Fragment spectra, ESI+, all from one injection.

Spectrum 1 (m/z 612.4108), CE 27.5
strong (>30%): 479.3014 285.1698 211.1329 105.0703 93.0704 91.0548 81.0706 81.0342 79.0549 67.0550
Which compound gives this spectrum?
Best ion formula, uncertain: C33H58NO9+.
Assigned peaks: 479.3014 C27H43O7+; 285.1698 C15H25O5+; 211.1329 C12H19O3+; 105.0703 C8H9+; 93.0704 C7H9+; 91.0548 C7H7+; 81.0706 C6H9+; 81.0342 C5H5O+; 79.0549 C6H7+; 67.0550 C5H7+

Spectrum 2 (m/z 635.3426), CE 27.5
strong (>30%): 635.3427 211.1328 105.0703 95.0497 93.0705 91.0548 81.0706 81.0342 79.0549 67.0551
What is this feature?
Best ion formula, uncertain: C34H51O11+.
Assigned peaks: 635.3427 C34H51O11+ precursor; 211.1328 C12H19O3+; 105.0703 C8H9+; 95.0497 C6H7O+; 93.0705 C7H9+; 91.0548 C7H7+; 81.0706 C6H9+; 81.0342 C5H5O+; 79.0549 C6H7+; 67.0551 C5H7+

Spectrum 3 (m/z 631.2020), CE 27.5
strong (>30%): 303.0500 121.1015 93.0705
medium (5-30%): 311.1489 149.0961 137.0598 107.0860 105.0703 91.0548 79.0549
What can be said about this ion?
Tentatively Cypellogin A, CC(C)(O)C1CC=C(C(=O)OCC2OC(Oc3c(-c4ccc(O)c(O)c4)oc4cc(O)cc(O)c4c3=O)C(O)C(O)C2O)CC1 or a related isomer (C31H34O14, [M+H]+). Class: Flavonoids.
Ranked candidates for C31H34O14 [M+H]+: Cypellogin A, CC(C)(O)C1CC=C(C(=O)OCC2OC(Oc3c(-c4ccc(O)c(O)c4)oc4cc(O)cc(O)c4c3=O)C(O)C(O)C2O)CC1 14%; C=CC(C)(O)CCC=C(C)C(=O)OCC1OC(Oc2c(-c3ccc(O)c(O)c3)oc3cc(O)cc(O)c3c2=O)C(O)C(O)C1O (in silico) 5%; not listed 81%
Assigned peaks: 311.1489 C16H23O6+; 303.0500 C15H11O7+; 149.0961 C10H13O+; 137.0598 C8H9O2+; 121.1015 C9H13+; 107.0860 C8H11+; 105.0703 C8H9+; 93.0705 C7H9+; 91.0548 C7H7+; 79.0549 C6H7+

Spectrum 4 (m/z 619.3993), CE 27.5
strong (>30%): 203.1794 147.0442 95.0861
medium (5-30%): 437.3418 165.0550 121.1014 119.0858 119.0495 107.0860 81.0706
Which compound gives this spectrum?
Tentatively 3-O-cis-Coumaroylmaslinic acid, CC1(C)CCC2(C(=O)O)CCC3(C)C(=CCC4C5(C)CC(O)C(OC(=O)C=Cc6ccc(O)cc6)C(C)(C)C5CCC43C)C2C1 or a related isomer (C39H54O6, [M+H]+). Class: Prenol lipids.
Ranked candidates for C39H54O6 [M+H]+: 3-O-cis-Coumaroylmaslinic acid, CC1(C)CCC2(C(=O)O)CCC3(C)C(=CCC4C5(C)CC(O)C(OC(=O)C=Cc6ccc(O)cc6)C(C)(C)C5CCC43C)C2C1 12%; CC1CCC2(C(=O)O)CCC3(C)C(=CCC4C5(C)CC(O)C(OC(=O)C=Cc6ccc(O)cc6)C(C)(C)C5CCC43C)C2C1C 7%; coumaroylhederagenin, CC1(C)CCC2(C(=O)O)CCC3(C)C(=CCC4C5(C)CCC(O)C(C)(COC(=O)C=Cc6ccc(O)cc6)C5CCC43C)C2C1 3%; not listed 78%
Assigned peaks: 437.3418 C30H45O2+; 203.1794 C15H23+; 165.0550 C9H9O3+; 147.0442 C9H7O2+; 121.1014 C9H13+; 119.0858 C9H11+; 119.0495 C8H7O+; 107.0860 C8H11+; 95.0861 C7H11+; 81.0706 C6H9+

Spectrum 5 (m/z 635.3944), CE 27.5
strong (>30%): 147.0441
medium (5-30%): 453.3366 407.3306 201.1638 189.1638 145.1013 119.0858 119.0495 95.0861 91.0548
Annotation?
Tentatively 3-O-Coumaroylarjunolic acid, CC1(C)CCC2(C(=O)O)CCC3(C)C(=CCC4C5(C)CC(O)C(OC(=O)C=Cc6ccc(O)cc6)C(C)(CO)C5CCC43C)C2C1 or a related isomer (C39H54O7, [M+H]+). Class: Prenol lipids.
Ranked candidates for C39H54O7 [M+H]+: 3-O-trans-p-coumaroyltormentic acid, CC1CCC2(C(=O)O)CCC3(C)C(=CCC4C5(C)CC(O)C(OC(=O)C=Cc6ccc(O)cc6)C(C)(C)C5CCC43C)C2C1(C)O 17%; 3-O-Coumaroylarjunolic acid, CC1(C)CCC2(C(=O)O)CCC3(C)C(=CCC4C5(C)CC(O)C(OC(=O)C=Cc6ccc(O)cc6)C(C)(CO)C5CCC43C)C2C1 4%; CC1(C)CCC2(C(=O)O)CCC3(C)C(=CCC4C5(C)CC(O)C(O)C(C)(COC(=O)C=Cc6ccc(O)cc6)C5CCC43C)C2C1 4%; 3-O-Coumaroylasiatic acid, CC1CCC2(C(=O)O)CCC3(C)C(=CCC4C5(C)CC(O)C(OC(=O)C=Cc6ccc(O)cc6)C(C)(CO)C5CCC43C)C2C1C 3%; not listed 72%
Assigned peaks: 453.3366 C30H45O3+; 407.3306 C29H43O+; 201.1638 C15H21+; 189.1638 C14H21+; 147.0441 C9H7O2+; 145.1013 C11H13+; 119.0858 C9H11+; 119.0495 C8H7O+; 95.0861 C7H11+; 91.0548 C7H7+

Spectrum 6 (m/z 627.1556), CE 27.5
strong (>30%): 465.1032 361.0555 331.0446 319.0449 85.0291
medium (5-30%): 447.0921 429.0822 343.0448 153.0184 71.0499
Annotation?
Tentatively myricetin 3-O-[beta-glucosyl-(1->2)-rhamnoside], CC1OC(Oc2c(-c3cc(O)c(O)c(O)c3)oc3cc(O)cc(O)c3c2=O)C(OC2OC(CO)C(O)C(O)C2O)C(O)C1O or a related isomer (C27H30O17, [M+H]+). Class: Flavonoids.
Ranked candidates for C27H30O17 [M+H]+: myricetin 3-O-[beta-glucosyl-(1->2)-rhamnoside], CC1OC(Oc2c(-c3cc(O)c(O)c(O)c3)oc3cc(O)cc(O)c3c2=O)C(OC2OC(CO)C(O)C(O)C2O)C(O)C1O 18%; not listed 82%
Assigned peaks: 465.1032 C21H21O12+; 447.0921 C21H19O11+; 429.0822 C21H17O10+; 361.0555 C17H13O9+; 343.0448 C17H11O8+; 331.0446 C16H11O8+; 319.0449 C15H11O8+; 153.0184 C7H5O4+; 85.0291 C4H5O2+; 71.0499 C4H7O+

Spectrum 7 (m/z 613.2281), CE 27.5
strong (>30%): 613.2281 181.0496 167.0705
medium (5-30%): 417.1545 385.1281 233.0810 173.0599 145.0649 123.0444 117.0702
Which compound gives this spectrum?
Best ion formula, uncertain: C32H37O12+. Class: Furanoid lignans.
Assigned peaks: 613.2281 C32H37O12+ precursor; 417.1545 C22H25O8+; 385.1281 C21H21O7+; 233.0810 C13H13O4+; 181.0496 C9H9O4+; 173.0599 C11H9O2+; 167.0705 C9H11O3+; 145.0649 C10H9O+; 123.0444 C7H7O2+; 117.0702 C9H9+

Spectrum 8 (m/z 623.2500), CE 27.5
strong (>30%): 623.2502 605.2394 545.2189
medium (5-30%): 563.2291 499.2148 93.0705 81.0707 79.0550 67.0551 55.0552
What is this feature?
Likely formula C35H34N4O7 ([M+H]+, ion C35H35N4O7+).
Assigned peaks: 623.2502 C35H35N4O7+ precursor; 605.2394 C35H33N4O6+ (H2O lost); 563.2291 C33H31N4O5+ (C2H4O2 lost); 545.2189 C33H29N4O4+ (C2H6O3 lost); 93.0705 C7H9+; 81.0707 C6H9+; 79.0550 C6H7+; 67.0551 C5H7+; 55.0552 C4H7+

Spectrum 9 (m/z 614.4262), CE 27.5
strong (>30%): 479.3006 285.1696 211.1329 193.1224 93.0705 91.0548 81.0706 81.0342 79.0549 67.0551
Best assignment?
Likely formula C33H56O9 ([M+NH4]+, ion C33H60NO9+).
Assigned peaks: 285.1696 C15H25O5+; 211.1329 C12H19O3+; 193.1224 C12H17O2+; 93.0705 C7H9+; 91.0548 C7H7+; 81.0706 C6H9+; 81.0342 C5H5O+; 79.0549 C6H7+; 67.0551 C5H7+

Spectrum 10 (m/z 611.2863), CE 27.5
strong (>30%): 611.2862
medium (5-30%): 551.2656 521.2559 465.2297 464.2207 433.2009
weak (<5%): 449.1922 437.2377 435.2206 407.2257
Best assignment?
Best ion formula, uncertain: C35H39N4O6+. Class: Tetrapyrroles and derivatives.
Assigned peaks: 611.2862 C35H39N4O6+ precursor; 551.2656 C33H35N4O4+ (C2H4O2 lost); 521.2559 C32H33N4O3+ (C3H6O3 lost); 465.2297 C29H29N4O2+; 435.2206 C30H29NO2+•; 433.2009 C27H29O5+; 407.2257 C29H29NO+•

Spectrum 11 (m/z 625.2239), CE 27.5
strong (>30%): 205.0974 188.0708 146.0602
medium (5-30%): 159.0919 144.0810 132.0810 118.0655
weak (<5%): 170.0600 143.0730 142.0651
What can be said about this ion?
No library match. Formula candidates: C28H37N2O14+, score 0.63. Assuming C28H37N2O14+: fragments: 205.0974 C11H13N2O2+, 188.0708 C11H10NO2+, 170.0600 C11H8NO+, 159.0919 C10H11N2+, 146.0602 C9H8NO+, 144.0810 C10H10N+, 132.0810 C9H10N+, 118.0655 C8H8N+.

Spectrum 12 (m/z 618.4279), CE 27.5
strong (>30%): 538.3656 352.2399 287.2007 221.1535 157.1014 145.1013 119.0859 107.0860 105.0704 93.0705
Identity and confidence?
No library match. Formula candidates: C36H61NO5P+, score 0.10. Fragments with one fitting formula: 157.1014 C12H13+, 145.1013 C11H13+, 119.0859 C9H11+, 107.0860 C8H11+, 105.0704 C8H9+, 93.0705 C7H9+.

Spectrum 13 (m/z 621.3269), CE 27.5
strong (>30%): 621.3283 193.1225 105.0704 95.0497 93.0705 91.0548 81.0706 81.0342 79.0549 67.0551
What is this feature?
Best ion formula, uncertain: C33H49O11+.
Assigned peaks: 621.3283 C33H49O11+ precursor; 193.1225 C12H17O2+; 105.0704 C8H9+; 95.0497 C6H7O+; 93.0705 C7H9+; 91.0548 C7H7+; 81.0706 C6H9+; 81.0342 C5H5O+; 79.0549 C6H7+; 67.0551 C5H7+

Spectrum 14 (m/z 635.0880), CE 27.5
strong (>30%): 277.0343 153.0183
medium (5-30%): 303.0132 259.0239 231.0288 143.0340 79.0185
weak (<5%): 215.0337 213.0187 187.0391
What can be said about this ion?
Likely Corilagin, O=C(OC1OC2COC(=O)c3cc(O)c(O)c(O)c3-c3c(cc(O)c(O)c3O)C(=O)OC(C2O)C1O)c1cc(O)c(O)c(O)c1 or a close isomer (C27H22O18, [M+H]+). Class: Tannins.
Assigned peaks: 277.0343 C13H9O7+; 259.0239 C13H7O6+; 231.0288 C12H7O5+; 187.0391 C11H7O3+; 153.0183 C7H5O4+; 143.0340 C6H7O4+; 79.0185 C5H3O+

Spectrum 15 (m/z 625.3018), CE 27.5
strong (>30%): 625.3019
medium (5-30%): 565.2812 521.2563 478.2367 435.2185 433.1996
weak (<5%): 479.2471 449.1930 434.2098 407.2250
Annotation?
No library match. No formula scored well. Neutral losses: C2H4O2 to 565.2812.

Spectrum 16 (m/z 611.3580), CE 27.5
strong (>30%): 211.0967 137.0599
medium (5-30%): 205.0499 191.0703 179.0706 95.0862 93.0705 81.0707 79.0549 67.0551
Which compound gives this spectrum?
Best ion formula, uncertain: C36H51O8+.
Ranked candidates for C36H50O8 [M+H]+: CC1=CCC2CC(CC3(CC(=O)C(C)C(C(C)=CC(C)C)O3)O2)OC(=O)C2C=C(C)C(O)C3OCC(=CC=CC(C)C1)C23O 29%; not listed 71%
Assigned peaks: 211.0967 C11H15O4+; 205.0499 C11H9O4+; 191.0703 C11H11O3+; 179.0706 C10H11O3+; 137.0599 C8H9O2+; 95.0862 C7H11+; 93.0705 C7H9+; 81.0707 C6H9+; 79.0549 C6H7+; 67.0551 C5H7+

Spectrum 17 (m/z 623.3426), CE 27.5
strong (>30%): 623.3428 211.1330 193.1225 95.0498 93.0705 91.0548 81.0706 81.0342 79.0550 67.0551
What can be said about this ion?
Best ion formula, uncertain: C33H51O11+.
Assigned peaks: 623.3428 C33H51O11+ precursor; 211.1330 C12H19O3+; 193.1225 C12H17O2+; 95.0498 C6H7O+; 93.0705 C7H9+; 91.0548 C7H7+; 81.0706 C6H9+; 81.0342 C5H5O+; 79.0550 C6H7+; 67.0551 C5H7+

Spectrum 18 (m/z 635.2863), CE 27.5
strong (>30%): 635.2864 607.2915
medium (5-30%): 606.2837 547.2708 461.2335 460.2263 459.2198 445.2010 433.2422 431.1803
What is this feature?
Likely formula C37H38N4O6 ([M+H]+, ion C37H39N4O6+).
Assigned peaks: 635.2864 C37H39N4O6+ precursor; 607.2915 C36H39N4O5+ (CO lost); 606.2837 C36H38N4O5+•; 547.2708 C34H35N4O3+ (C3H4O3 lost); 445.2010 C28H29O5+; 431.1803 C34H23+

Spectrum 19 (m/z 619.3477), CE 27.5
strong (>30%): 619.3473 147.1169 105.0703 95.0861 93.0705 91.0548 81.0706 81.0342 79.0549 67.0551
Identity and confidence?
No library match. No formula scored well. Fragments with one fitting formula: 147.1169 C11H15+, 105.0703 C8H9+, 95.0861 C7H11+, 93.0705 C7H9+, 91.0548 C7H7+.

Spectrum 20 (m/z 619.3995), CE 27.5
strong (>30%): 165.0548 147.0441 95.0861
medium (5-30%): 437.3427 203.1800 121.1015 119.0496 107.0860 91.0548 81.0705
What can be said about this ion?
Tentatively 3-O-cis-Coumaroylmaslinic acid, CC1(C)CCC2(C(=O)O)CCC3(C)C(=CCC4C5(C)CC(O)C(OC(=O)C=Cc6ccc(O)cc6)C(C)(C)C5CCC43C)C2C1 or a related isomer (C39H54O6, [M+H]+). Class: Prenol lipids.
Ranked candidates for C39H54O6 [M+H]+: 3-O-cis-Coumaroylmaslinic acid, CC1(C)CCC2(C(=O)O)CCC3(C)C(=CCC4C5(C)CC(O)C(OC(=O)C=Cc6ccc(O)cc6)C(C)(C)C5CCC43C)C2C1 12%; CC1CCC2(C(=O)O)CCC3(C)C(=CCC4C5(C)CC(O)C(OC(=O)C=Cc6ccc(O)cc6)C(C)(C)C5CCC43C)C2C1C 7%; coumaroylhederagenin, CC1(C)CCC2(C(=O)O)CCC3(C)C(=CCC4C5(C)CCC(O)C(C)(COC(=O)C=Cc6ccc(O)cc6)C5CCC43C)C2C1 3%; not listed 78%
Assigned peaks: 437.3427 C30H45O2+; 203.1800 C15H23+; 165.0548 C9H9O3+; 147.0441 C9H7O2+; 121.1015 C9H13+; 119.0496 C8H7O+; 107.0860 C8H11+; 95.0861 C7H11+; 91.0548 C7H7+; 81.0705 C6H9+

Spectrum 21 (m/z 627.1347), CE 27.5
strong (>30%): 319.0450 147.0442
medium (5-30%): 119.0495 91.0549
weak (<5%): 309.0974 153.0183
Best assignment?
Tentatively O=C(C=Cc1ccc(O)cc1)OCC1OC(Oc2c(-c3cc(O)c(O)c(O)c3)oc3cc(O)cc(O)c3c2=O)C(O)C(O)C1O or a related isomer (C30H26O15, [M+H]+). Class: Flavonoids.
Assigned peaks: 319.0450 C15H11O8+; 309.0974 C15H17O7+; 153.0183 C7H5O4+; 147.0442 C9H7O2+; 119.0495 C8H7O+; 91.0549 C7H7+

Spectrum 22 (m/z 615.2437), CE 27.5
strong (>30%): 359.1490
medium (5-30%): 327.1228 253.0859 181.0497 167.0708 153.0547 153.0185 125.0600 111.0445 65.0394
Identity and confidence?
Likely formula C32H38O12 ([M+H]+, ion C32H39O12+).
Ranked candidates for C32H38O12 [M+H]+: COc1cc(C(=O)C(CO)Oc2c(OC)cc(C3Oc4c(OC)cc(CCCO)cc4C3CO)cc2OC)cc(OC)c1O (in silico) 21%; not listed 79%
Assigned peaks: 359.1490 C20H23O6+; 327.1228 C19H19O5+; 253.0859 C16H13O3+; 181.0497 C9H9O4+; 167.0708 C9H11O3+; 153.0547 C8H9O3+; 153.0185 C7H5O4+; 125.0600 C7H9O2+; 111.0445 C6H7O2+; 65.0394 C5H5+

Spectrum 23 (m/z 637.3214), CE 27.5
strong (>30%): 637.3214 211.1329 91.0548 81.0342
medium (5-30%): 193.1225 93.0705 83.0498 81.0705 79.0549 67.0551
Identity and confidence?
Best ion formula, uncertain: C33H49O12+.
Assigned peaks: 637.3214 C33H49O12+ precursor; 211.1329 C12H19O3+; 193.1225 C12H17O2+; 93.0705 C7H9+; 91.0548 C7H7+; 83.0498 C5H7O+; 81.0705 C6H9+; 81.0342 C5H5O+; 79.0549 C6H7+; 67.0551 C5H7+

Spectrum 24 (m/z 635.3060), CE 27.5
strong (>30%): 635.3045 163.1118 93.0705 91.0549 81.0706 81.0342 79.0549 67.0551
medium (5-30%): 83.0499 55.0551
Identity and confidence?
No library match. No formula scored well. Fragments with one fitting formula: 163.1118 C11H15O+, 93.0705 C7H9+, 91.0549 C7H7+.

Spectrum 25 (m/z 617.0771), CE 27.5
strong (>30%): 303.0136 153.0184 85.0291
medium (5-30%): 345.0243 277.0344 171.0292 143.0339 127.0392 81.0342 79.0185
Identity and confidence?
Likely formula C27H20O17 ([M+H]+, ion C27H21O17+). Class: Tannins.
Assigned peaks: 345.0243 C16H9O9+; 277.0344 C13H9O7+; 171.0292 C7H7O5+; 153.0184 C7H5O4+; 143.0339 C6H7O4+; 127.0392 C6H7O3+; 85.0291 C4H5O2+; 81.0342 C5H5O+; 79.0185 C5H3O+

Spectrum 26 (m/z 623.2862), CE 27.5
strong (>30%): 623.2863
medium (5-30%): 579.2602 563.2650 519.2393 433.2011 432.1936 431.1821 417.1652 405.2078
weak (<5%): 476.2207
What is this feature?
Best ion formula, uncertain: C36H39N4O6+.
Assigned peaks: 623.2863 C36H39N4O6+ precursor; 579.2602 C34H35N4O5+ (C2H4O lost); 563.2650 C34H35N4O4+ (C2H4O2 lost); 519.2393 C32H31N4O3+; 433.2011 C27H29O5+; 417.1652 C33H21+

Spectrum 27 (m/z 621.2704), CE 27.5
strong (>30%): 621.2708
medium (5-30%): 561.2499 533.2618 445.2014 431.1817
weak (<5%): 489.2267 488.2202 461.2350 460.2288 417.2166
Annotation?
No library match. No formula scored well. Neutral losses: C2H4O2 to 561.2499.

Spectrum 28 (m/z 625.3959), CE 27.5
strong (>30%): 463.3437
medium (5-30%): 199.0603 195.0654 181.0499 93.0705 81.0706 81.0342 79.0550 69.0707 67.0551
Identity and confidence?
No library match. Formula candidates: C34H57O10+, score 0.21. Neutral losses: C6H10O5 to 463.3437. Fragments with one fitting formula: 93.0705 C7H9+.

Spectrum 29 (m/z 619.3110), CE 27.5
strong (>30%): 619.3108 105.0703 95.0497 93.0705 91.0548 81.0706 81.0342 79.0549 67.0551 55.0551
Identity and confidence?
Best ion formula, uncertain: C33H47O11+.
Assigned peaks: 619.3108 C33H47O11+ precursor; 105.0703 C8H9+; 95.0497 C6H7O+; 93.0705 C7H9+; 91.0548 C7H7+; 81.0706 C6H9+; 81.0342 C5H5O+; 79.0549 C6H7+; 67.0551 C5H7+; 55.0551 C4H7+

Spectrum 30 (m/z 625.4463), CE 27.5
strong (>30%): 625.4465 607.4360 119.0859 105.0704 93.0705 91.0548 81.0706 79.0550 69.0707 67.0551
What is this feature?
Best ion formula, uncertain: C39H61O6+.
Assigned peaks: 625.4465 C39H61O6+ precursor; 607.4360 C39H59O5+ (H2O lost); 119.0859 C9H11+; 105.0704 C8H9+; 93.0705 C7H9+; 91.0548 C7H7+; 81.0706 C6H9+; 79.0550 C6H7+; 69.0707 C5H9+; 67.0551 C5H7+

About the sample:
Organism listed for the study: Syzygium hancei
Mass spectrometer: Q Exactive
Data set: Reference metabolome of Syzygium hancei, several tissues, redundant spectra removed
